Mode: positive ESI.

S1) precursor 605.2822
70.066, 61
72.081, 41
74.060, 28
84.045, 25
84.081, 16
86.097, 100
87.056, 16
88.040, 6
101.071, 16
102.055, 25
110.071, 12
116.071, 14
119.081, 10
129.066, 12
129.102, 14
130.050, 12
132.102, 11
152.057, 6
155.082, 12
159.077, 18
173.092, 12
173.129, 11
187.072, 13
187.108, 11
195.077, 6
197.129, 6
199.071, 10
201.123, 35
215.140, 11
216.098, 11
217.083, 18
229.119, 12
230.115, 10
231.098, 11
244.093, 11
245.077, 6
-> Best ion formula, uncertain: C24H41N6O12+. This scan alone may not settle the call. It comes off at 1.5 min.
Peak formulas, by exact mass: 70.066 C4H8N+ | 72.081 C4H10N+ | 74.060 C3H8NO+ | 84.045 C4H6NO+ | 84.081 C5H10N+ | 86.097 C5H12N+ | 87.056 C3H7N2O+ | 88.040 C3H6NO2+ | 101.071 C4H9N2O+ | 102.055 C4H8NO2+ | 110.071 C5H8N3+ | 116.071 C5H10NO2+ | 119.081 C4H11N2O2+ | 129.066 C5H9N2O2+ | 129.102 C6H13N2O+ | 130.050 C5H8NO3+ | 132.102 C6H14NO2+ | 155.082 C7H11N2O2+ | 159.077 C6H11N2O3+ | 173.092 C7H13N2O3+ | 173.129 C8H17N2O2+ | 187.108 C8H15N2O3+ | 195.077 C9H11N2O3+ | 197.129 C10H17N2O2+ | 201.123 C9H17N2O3+ | 215.140 C10H19N2O3+ | 216.098 C8H14N3O4+ | 244.093 C9H14N3O5+

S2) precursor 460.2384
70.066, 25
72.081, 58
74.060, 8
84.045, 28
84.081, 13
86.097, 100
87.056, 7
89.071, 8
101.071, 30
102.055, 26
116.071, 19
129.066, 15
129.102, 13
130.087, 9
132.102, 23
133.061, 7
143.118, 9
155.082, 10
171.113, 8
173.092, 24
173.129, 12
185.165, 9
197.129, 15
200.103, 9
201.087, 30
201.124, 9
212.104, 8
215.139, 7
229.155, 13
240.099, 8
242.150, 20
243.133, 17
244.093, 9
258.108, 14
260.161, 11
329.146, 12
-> Likely formula C19H33N5O8 ([M+H]+, ion C19H34N5O8+). It comes off at 1.4 min.
Peak formulas, by exact mass: 70.066 C4H8N+ | 72.081 C4H10N+ | 74.060 C3H8NO+ | 84.045 C4H6NO+ | 84.081 C5H10N+ | 86.097 C5H12N+ | 87.056 C3H7N2O+ | 89.071 C3H9N2O+ | 101.071 C4H9N2O+ | 102.055 C4H8NO2+ | 116.071 C5H10NO2+ | 129.066 C5H9N2O2+ | 129.102 C6H13N2O+ | 130.087 C6H12NO2+ | 132.102 C6H14NO2+ | 133.061 C4H9N2O3+ | 143.118 C7H15N2O+ | 155.082 C7H11N2O2+ | 171.113 C8H15N2O2+ | 173.092 C7H13N2O3+ | 173.129 C8H17N2O2+ | 185.165 C10H21N2O+ | 197.129 C10H17N2O2+ | 200.103 C8H14N3O3+ | 201.087 C8H13N2O4+ | 201.124 C9H17N2O3+ | 212.104 C9H14N3O3+ | 215.139 C10H19N2O3+ | 229.155 C11H21N2O3+ | 240.099 C10H14N3O4+ | 242.150 C11H20N3O3+ | 243.133 C11H19N2O4+ | 244.093 C9H14N3O5+ | 258.108 C10H16N3O5+ | 260.161 C11H22N3O4+ | 329.146 C13H21N4O6+

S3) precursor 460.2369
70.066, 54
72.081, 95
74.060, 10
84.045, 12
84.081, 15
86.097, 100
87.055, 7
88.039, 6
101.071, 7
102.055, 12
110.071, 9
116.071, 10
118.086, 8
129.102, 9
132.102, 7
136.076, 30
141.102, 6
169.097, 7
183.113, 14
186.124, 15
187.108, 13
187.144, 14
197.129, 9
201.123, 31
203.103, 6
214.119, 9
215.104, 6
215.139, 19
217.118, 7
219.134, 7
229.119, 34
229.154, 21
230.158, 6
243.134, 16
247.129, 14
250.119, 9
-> Best ion formula, uncertain: C19H34N5O8+. This scan alone may not settle the call. It comes off at 1.7 min.
Peak formulas, by exact mass: 70.066 C4H8N+ | 72.081 C4H10N+ | 74.060 C3H8NO+ | 84.045 C4H6NO+ | 84.081 C5H10N+ | 86.097 C5H12N+ | 87.055 C3H7N2O+ | 88.039 C3H6NO2+ | 101.071 C4H9N2O+ | 102.055 C4H8NO2+ | 110.071 C5H8N3+ | 116.071 C5H10NO2+ | 118.086 C5H12NO2+ | 129.102 C6H13N2O+ | 132.102 C6H14NO2+ | 136.076 C8H10NO+ | 141.102 C7H13N2O+ | 169.097 C8H13N2O2+ | 183.113 C9H15N2O2+ | 186.124 C8H16N3O2+ | 187.108 C8H15N2O3+ | 187.144 C9H19N2O2+ | 197.129 C10H17N2O2+ | 201.123 C9H17N2O3+ | 203.103 C8H15N2O4+ | 214.119 C9H16N3O3+ | 215.104 C9H15N2O4+ | 215.139 C10H19N2O3+ | 217.118 C9H17N2O4+ | 219.134 C9H19N2O4+ | 229.119 C10H17N2O4+ | 229.154 C11H21N2O3+ | 243.134 C11H19N2O4+ | 247.129 C10H19N2O5+ | 250.119 C12H16N3O3+

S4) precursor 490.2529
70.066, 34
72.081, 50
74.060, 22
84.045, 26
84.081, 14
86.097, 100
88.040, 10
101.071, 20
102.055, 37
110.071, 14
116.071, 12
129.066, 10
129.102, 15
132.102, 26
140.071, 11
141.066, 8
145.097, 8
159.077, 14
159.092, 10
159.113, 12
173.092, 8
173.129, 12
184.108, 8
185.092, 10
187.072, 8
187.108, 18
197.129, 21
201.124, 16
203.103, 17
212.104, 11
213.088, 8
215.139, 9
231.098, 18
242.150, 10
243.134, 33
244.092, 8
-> Best ion formula, uncertain: C20H36N5O9+. It comes off at 1.6 min.
Peak formulas, by exact mass: 70.066 C4H8N+ | 72.081 C4H10N+ | 74.060 C3H8NO+ | 84.045 C4H6NO+ | 84.081 C5H10N+ | 86.097 C5H12N+ | 88.040 C3H6NO2+ | 101.071 C4H9N2O+ | 102.055 C4H8NO2+ | 110.071 C5H8N3+ | 116.071 C5H10NO2+ | 129.066 C5H9N2O2+ | 129.102 C6H13N2O+ | 132.102 C6H14NO2+ | 140.071 C7H10NO2+ | 141.066 C6H9N2O2+ | 145.097 C6H13N2O2+ | 159.077 C6H11N2O3+ | 159.092 C10H11N2+ | 159.113 C7H15N2O2+ | 173.092 C7H13N2O3+ | 173.129 C8H17N2O2+ | 184.108 C8H14N3O2+ | 185.092 C8H13N2O3+ | 187.072 C7H11N2O4+ | 187.108 C8H15N2O3+ | 197.129 C10H17N2O2+ | 201.124 C9H17N2O3+ | 203.103 C8H15N2O4+ | 212.104 C9H14N3O3+ | 213.088 C9H13N2O4+ | 215.139 C10H19N2O3+ | 231.098 C9H15N2O5+ | 242.150 C11H20N3O3+ | 243.134 C11H19N2O4+ | 244.092 C9H14N3O5+

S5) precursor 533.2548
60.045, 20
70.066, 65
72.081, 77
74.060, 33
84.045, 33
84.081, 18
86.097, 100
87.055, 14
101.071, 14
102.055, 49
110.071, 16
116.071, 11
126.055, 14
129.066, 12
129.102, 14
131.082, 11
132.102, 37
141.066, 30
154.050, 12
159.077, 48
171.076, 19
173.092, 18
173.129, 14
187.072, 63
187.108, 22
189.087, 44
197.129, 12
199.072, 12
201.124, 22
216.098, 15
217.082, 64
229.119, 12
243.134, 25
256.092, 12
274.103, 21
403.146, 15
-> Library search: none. Ranked ion formulas (unconfirmed): C20H41N2O14+ (score 0.20, explains 100%). By mass alone: 116.071 C5H10NO2+, 102.055 C4H8NO2+, 101.071 C4H9N2O+, 87.055 C3H7N2O+, 86.097 C5H12N+, 84.081 C5H10N+, 84.045 C4H6NO+, 74.060 C3H8NO+, 72.081 C4H10N+, 70.066 C4H8N+, 60.045 C2H6NO+. It comes off at 1.5 min.

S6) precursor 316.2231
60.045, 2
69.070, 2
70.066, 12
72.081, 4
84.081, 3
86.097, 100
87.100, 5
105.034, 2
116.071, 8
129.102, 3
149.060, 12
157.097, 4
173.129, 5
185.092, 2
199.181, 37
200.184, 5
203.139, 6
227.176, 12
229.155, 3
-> Likely formula C15H29N3O4 ([M+H]+, ion C15H30N3O4+). This scan alone may not settle the call. It comes off at 1.6 min.
Peak formulas, by exact mass: 70.066 C4H8N+ | 72.081 C4H10N+ | 86.097 C5H12N+ | 116.071 C5H10NO2+ | 149.060 C9H9O2+ | 173.129 C8H17N2O2+ | 199.181 C11H23N2O+ | 203.139 C9H19N2O3+ | 227.176 C12H23N2O2+ (loss of C3H7NO2)

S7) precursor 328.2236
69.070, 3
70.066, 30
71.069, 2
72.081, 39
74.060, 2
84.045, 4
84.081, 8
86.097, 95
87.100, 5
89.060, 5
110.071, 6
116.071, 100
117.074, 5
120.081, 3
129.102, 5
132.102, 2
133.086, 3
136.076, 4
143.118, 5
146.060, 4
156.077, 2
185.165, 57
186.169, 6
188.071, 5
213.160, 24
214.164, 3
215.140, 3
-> Tentatively Leu-Val-Pro, CC(C)CC(N)C(=O)NC(C(=O)N1CCCC1C(=O)O)C(C)C or a related isomer (C16H29N3O4, [M+H]+). Class: Carboxylic acids and derivatives. It comes off at 1.7 min.
Chance of each structure for C16H29N3O4 [M+H]+: Ile-Val-Pro, CCC(C)C(N)C(=O)NC(C(=O)N1CCCC1C(=O)O)C(C)C (0.10) | Val-Ile-Pro, CCC(C)C(NC(=O)C(N)C(C)C)C(=O)N1CCCC1C(=O)O (0.08) | Leu-Val-Pro, CC(C)CC(N)C(=O)NC(C(=O)N1CCCC1C(=O)O)C(C)C (0.06) | Val-Leu-Pro, CC(C)CC(NC(=O)C(N)C(C)C)C(=O)N1CCCC1C(=O)O (0.04) | none of these (0.72)
Peak formulas, by exact mass: 70.066 C4H8N+ | 72.081 C4H10N+ | 84.081 C5H10N+ | 86.097 C5H12N+ | 110.071 C5H8N3+ | 116.071 C5H10NO2+ | 129.102 C6H13N2O+ | 143.118 C7H15N2O+ | 185.165 C10H21N2O+ | 213.160 C11H21N2O2+

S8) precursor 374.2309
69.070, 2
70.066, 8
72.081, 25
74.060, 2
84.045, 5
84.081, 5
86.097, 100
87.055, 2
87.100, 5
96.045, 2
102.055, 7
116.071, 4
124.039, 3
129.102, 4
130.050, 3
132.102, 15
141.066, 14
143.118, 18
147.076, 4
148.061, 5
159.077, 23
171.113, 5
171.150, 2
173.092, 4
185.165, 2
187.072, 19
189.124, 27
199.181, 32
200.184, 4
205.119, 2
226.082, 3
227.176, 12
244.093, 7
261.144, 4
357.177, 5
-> Likely formula C17H31N3O6 ([M+H]+, ion C17H32N3O6+). It comes off at 1.4 min.
Chance of each structure for C17H31N3O6 [M+H]+: Leu-Leu-Glu, CC(C)CC(N)C(=O)NC(CC(C)C)C(=O)NC(CCC(=O)O)C(=O)O (0.11) | Ile-Leu-Glu, CCC(C)C(N)C(=O)NC(CC(C)C)C(=O)NC(CCC(=O)O)C(=O)O (0.06) | Ile-Ile-Glu, CCC(C)C(N)C(=O)NC(C(=O)NC(CCC(=O)O)C(=O)O)C(C)CC (0.04) | none of these (0.79)
Peak formulas, by exact mass: 70.066 C4H8N+ | 72.081 C4H10N+ | 84.045 C4H6NO+ | 84.081 C5H10N+ | 86.097 C5H12N+ | 102.055 C4H8NO2+ | 132.102 C6H14NO2+ | 141.066 C6H9N2O2+ | 143.118 C7H15N2O+ | 147.076 C5H11N2O3+ | 148.061 C5H10NO4+ | 159.077 C6H11N2O3+ | 171.113 C8H15N2O2+ | 187.072 C7H11N2O4+ | 189.124 C8H17N2O3+ | 199.181 C11H23N2O+ | 227.176 C12H23N2O2+ | 244.093 C9H14N3O5+ | 261.144 C11H21N2O5+

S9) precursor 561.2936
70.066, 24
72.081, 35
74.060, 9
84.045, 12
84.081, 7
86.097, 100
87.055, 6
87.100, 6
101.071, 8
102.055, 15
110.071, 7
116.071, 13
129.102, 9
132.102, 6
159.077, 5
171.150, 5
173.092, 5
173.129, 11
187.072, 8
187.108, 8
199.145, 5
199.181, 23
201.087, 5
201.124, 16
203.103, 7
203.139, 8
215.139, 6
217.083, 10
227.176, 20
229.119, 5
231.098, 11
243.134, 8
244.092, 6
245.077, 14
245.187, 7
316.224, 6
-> Best ion formula, uncertain: C28H41N4O8+. This ion alone may not settle the call. It comes off at 1.7 min.
Peak formulas, by exact mass: 70.066 C4H8N+ | 72.081 C4H10N+ | 74.060 C3H8NO+ | 84.045 C4H6NO+ | 84.081 C5H10N+ | 86.097 C5H12N+ | 87.055 C3H7N2O+ | 101.071 C4H9N2O+ | 102.055 C4H8NO2+ | 110.071 C5H8N3+ | 116.071 C5H10NO2+ | 129.102 C6H13N2O+ | 132.102 C6H14NO2+ | 159.077 C6H11N2O3+ | 171.150 C9H19N2O+ | 173.092 C7H13N2O3+ | 173.129 C8H17N2O2+ | 187.072 C7H11N2O4+ | 187.108 C8H15N2O3+ | 199.145 C10H19N2O2+ | 199.181 C11H23N2O+ | 201.087 C8H13N2O4+ | 201.124 C9H17N2O3+ | 203.103 C8H15N2O4+ | 203.139 C9H19N2O3+ | 215.139 C10H19N2O3+ | 217.083 C8H13N2O5+ | 227.176 C12H23N2O2+ | 229.119 C10H17N2O4+ | 231.098 C9H15N2O5+ | 243.134 C11H19N2O4+ | 244.092 C9H14N3O5+ | 245.077 C9H13N2O6+ | 245.187 C12H25N2O3+ | 316.224 C15H30N3O4+

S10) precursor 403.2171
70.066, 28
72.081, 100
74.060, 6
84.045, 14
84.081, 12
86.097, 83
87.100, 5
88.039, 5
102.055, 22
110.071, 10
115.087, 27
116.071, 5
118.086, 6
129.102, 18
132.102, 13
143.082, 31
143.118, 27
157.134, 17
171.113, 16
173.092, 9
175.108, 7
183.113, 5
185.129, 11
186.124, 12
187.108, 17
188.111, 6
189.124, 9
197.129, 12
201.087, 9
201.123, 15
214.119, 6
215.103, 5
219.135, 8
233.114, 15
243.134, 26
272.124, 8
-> Best ion formula, uncertain: C17H31N4O7+. It comes off at 1.6 min.
Peak formulas, by exact mass: 70.066 C4H8N+ | 72.081 C4H10N+ | 74.060 C3H8NO+ | 84.045 C4H6NO+ | 84.081 C5H10N+ | 86.097 C5H12N+ | 88.039 C3H6NO2+ | 102.055 C4H8NO2+ | 110.071 C5H8N3+ | 115.087 C5H11N2O+ | 116.071 C5H10NO2+ | 118.086 C5H12NO2+ | 129.102 C6H13N2O+ | 132.102 C6H14NO2+ | 143.082 C6H11N2O2+ | 143.118 C7H15N2O+ | 157.134 C8H17N2O+ | 171.113 C8H15N2O2+ | 173.092 C7H13N2O3+ | 175.108 C7H15N2O3+ | 183.113 C9H15N2O2+ | 185.129 C9H17N2O2+ | 186.124 C8H16N3O2+ | 187.108 C8H15N2O3+ | 189.124 C8H17N2O3+ | 197.129 C10H17N2O2+ | 201.087 C8H13N2O4+ | 201.123 C9H17N2O3+ | 214.119 C9H16N3O3+ | 215.103 C9H15N2O4+ | 219.135 C9H19N2O4+ | 233.114 C9H17N2O5+ | 243.134 C11H19N2O4+ | 272.124 C11H18N3O5+

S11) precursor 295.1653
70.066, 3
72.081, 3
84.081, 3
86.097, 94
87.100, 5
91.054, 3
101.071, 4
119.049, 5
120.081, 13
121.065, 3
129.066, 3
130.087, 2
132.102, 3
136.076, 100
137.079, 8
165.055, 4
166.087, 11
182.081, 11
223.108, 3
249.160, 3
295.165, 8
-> Likely Ile-Tyr, CCC(C)C(N)C(=O)NC(Cc1ccc(O)cc1)C(=O)O or a close isomer (C15H22N2O4, [M+H]+). Class: Carboxylic acids and derivatives. It comes off at 1.5 min.
Chance of each structure for C15H22N2O4 [M+H]+: H-Leu-Tyr-OH, CC(C)CC(N)C(=O)NC(Cc1ccc(O)cc1)C(=O)O (0.30) | Ile-Tyr, CCC(C)C(N)C(=O)NC(Cc1ccc(O)cc1)C(=O)O (0.06) | H-Tyr-Leu-OH, CC(C)CC(NC(=O)C(N)Cc1ccc(O)cc1)C(=O)O (0.06) | none of these (0.58)
Peak formulas, by exact mass: 86.097 C5H12N+ | 101.071 C4H9N2O+ | 119.049 C8H7O+ | 136.076 C8H10NO+ | 165.055 C9H9O3+ | 166.087 C9H12NO2+ | 182.081 C9H12NO3+ | 295.165 precursor

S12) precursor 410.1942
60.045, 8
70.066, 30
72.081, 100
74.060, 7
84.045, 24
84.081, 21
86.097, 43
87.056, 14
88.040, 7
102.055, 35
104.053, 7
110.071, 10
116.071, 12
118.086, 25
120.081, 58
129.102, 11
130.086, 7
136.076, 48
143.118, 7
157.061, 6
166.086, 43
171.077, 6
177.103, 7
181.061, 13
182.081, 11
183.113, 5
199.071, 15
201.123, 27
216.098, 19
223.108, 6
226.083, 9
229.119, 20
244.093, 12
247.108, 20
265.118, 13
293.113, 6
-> Tentatively Glu-Val-Tyr, CC(C)C(NC(=O)C(N)CCC(=O)O)C(=O)NC(Cc1ccc(O)cc1)C(=O)O or a related isomer (C19H27N3O7, [M+H]+). This scan alone may not settle the call. It comes off at 1.6 min.
Chance of each structure for C19H27N3O7 [M+H]+: Val-Glu-Tyr, CC(C)C(N)C(=O)NC(CCC(=O)O)C(=O)NC(Cc1ccc(O)cc1)C(=O)O (0.12) | Glu-Val-Tyr, CC(C)C(NC(=O)C(N)CCC(=O)O)C(=O)NC(Cc1ccc(O)cc1)C(=O)O (0.07) | none of these (0.81)
Peak formulas, by exact mass: 60.045 C2H6NO+ | 70.066 C4H8N+ | 72.081 C4H10N+ | 74.060 C3H8NO+ | 84.045 C4H6NO+ | 84.081 C5H10N+ | 86.097 C5H12N+ | 87.056 C3H7N2O+ | 88.040 C3H6NO2+ | 102.055 C4H8NO2+ | 110.071 C5H8N3+ | 116.071 C5H10NO2+ | 118.086 C5H12NO2+ | 129.102 C6H13N2O+ | 130.086 C6H12NO2+ | 136.076 C8H10NO+ | 143.118 C7H15N2O+ | 157.061 C6H9N2O3+ | 166.086 C9H12NO2+ | 171.077 C7H11N2O3+ | 177.103 C10H13N2O+ | 181.061 C8H9N2O3+ | 182.081 C9H12NO3+ | 183.113 C9H15N2O2+ | 199.071 C8H11N2O4+ | 201.123 C9H17N2O3+ | 216.098 C8H14N3O4+ | 223.108 C11H15N2O3+ | 226.083 C9H12N3O4+ | 229.119 C10H17N2O4+ | 244.093 C9H14N3O5+ | 247.108 C13H15N2O3+ | 265.118 C13H17N2O4+ | 293.113 C14H17N2O5+

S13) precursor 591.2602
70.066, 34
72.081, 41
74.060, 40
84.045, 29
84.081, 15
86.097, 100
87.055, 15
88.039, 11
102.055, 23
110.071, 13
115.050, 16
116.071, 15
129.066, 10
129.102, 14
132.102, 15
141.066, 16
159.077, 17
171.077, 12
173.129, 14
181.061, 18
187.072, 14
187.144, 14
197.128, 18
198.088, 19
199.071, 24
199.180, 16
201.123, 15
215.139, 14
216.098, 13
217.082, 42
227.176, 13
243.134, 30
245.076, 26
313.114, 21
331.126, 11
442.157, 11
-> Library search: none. Formula: undetermined. By mass alone: 116.071 C5H10NO2+, 102.055 C4H8NO2+, 88.039 C3H6NO2+, 87.055 C3H7N2O+, 86.097 C5H12N+, 84.081 C5H10N+, 84.045 C4H6NO+, 74.060 C3H8NO+, 72.081 C4H10N+, 70.066 C4H8N+. It comes off at 1.6 min.

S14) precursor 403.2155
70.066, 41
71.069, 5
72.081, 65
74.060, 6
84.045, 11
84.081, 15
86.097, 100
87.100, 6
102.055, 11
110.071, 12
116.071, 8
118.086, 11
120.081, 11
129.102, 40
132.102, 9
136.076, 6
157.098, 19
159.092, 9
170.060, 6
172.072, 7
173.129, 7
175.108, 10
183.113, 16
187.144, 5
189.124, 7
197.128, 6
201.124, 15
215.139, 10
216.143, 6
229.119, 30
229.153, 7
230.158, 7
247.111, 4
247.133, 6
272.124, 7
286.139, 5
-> Best ion formula, uncertain: C17H31N4O7+. This scan alone may not settle the call. It comes off at 1.8 min.
Peak formulas, by exact mass: 70.066 C4H8N+ | 72.081 C4H10N+ | 74.060 C3H8NO+ | 84.045 C4H6NO+ | 84.081 C5H10N+ | 86.097 C5H12N+ | 102.055 C4H8NO2+ | 110.071 C5H8N3+ | 116.071 C5H10NO2+ | 118.086 C5H12NO2+ | 129.102 C6H13N2O+ | 132.102 C6H14NO2+ | 136.076 C8H10NO+ | 157.098 C7H13N2O2+ | 159.092 C10H11N2+ | 170.060 C11H8NO+ | 172.072 C6H10N3O3+ | 173.129 C8H17N2O2+ | 175.108 C7H15N2O3+ | 183.113 C9H15N2O2+ | 187.144 C9H19N2O2+ | 189.124 C8H17N2O3+ | 197.128 C10H17N2O2+ | 201.124 C9H17N2O3+ | 215.139 C10H19N2O3+ | 229.119 C10H17N2O4+ | 229.153 C11H21N2O3+ | 247.133 C15H19O3+ | 272.124 C11H18N3O5+ | 286.139 C12H20N3O5+

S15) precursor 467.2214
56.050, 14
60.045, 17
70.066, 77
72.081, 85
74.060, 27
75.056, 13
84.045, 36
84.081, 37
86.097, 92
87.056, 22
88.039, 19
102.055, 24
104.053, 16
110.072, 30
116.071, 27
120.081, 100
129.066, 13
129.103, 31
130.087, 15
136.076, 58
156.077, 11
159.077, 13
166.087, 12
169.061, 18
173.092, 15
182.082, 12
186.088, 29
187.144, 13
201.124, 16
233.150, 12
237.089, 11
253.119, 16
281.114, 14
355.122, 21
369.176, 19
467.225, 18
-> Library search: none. Ranked ion formulas (unconfirmed): C23H35N2O6S+ (score 0.12, explains 100%). By mass alone: 116.071 C5H10NO2+, 102.055 C4H8NO2+, 88.039 C3H6NO2+, 87.056 C3H7N2O+, 86.097 C5H12N+, 84.081 C5H10N+, 84.045 C4H6NO+, 75.056 C2H7N2O+, 74.060 C3H8NO+, 72.081 C4H10N+, 70.066 C4H8N+, 60.045 C2H6NO+, 56.050 C3H6N+. It comes off at 1.4 min.

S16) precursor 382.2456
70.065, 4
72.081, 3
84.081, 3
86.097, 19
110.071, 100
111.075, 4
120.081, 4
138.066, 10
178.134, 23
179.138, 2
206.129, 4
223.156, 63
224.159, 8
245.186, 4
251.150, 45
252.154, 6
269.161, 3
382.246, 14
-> Tentatively CCC(C)C(NC(=O)C(NC(=O)C(N)Cc1cnc[nH]1)C(C)CC)C(=O)O or a related isomer (C18H31N5O4, [M+H]+). Class: Polypeptides. It comes off at 1.7 min.
Chance of each structure for C18H31N5O4 [M+H]+: CC(C)CC(NC(=O)C(CC(C)C)NC(=O)C(N)Cc1cnc[nH]1)C(=O)O (0.16) | CCC(C)C(NC(=O)C(CC(C)C)NC(=O)C(N)Cc1cnc[nH]1)C(=O)O (0.08) | CCC(C)C(NC(=O)C(NC(=O)C(N)Cc1cnc[nH]1)C(C)CC)C(=O)O (0.08) | CCC(C)C(NC(=O)C(N)Cc1cnc[nH]1)C(=O)NC(CC(C)C)C(=O)O (0.06) | none of these (0.62)
Peak formulas, by exact mass: 70.065 C4H8N+ | 86.097 C5H12N+ | 110.071 C5H8N3+ | 138.066 C6H8N3O+ | 178.134 C10H16N3+ | 206.129 C11H16N3O+ | 223.156 C11H19N4O+ | 251.150 C12H19N4O2+ | 382.246 precursor

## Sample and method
Species: Mus musculus
Mass spectrometer: Q Exactive
This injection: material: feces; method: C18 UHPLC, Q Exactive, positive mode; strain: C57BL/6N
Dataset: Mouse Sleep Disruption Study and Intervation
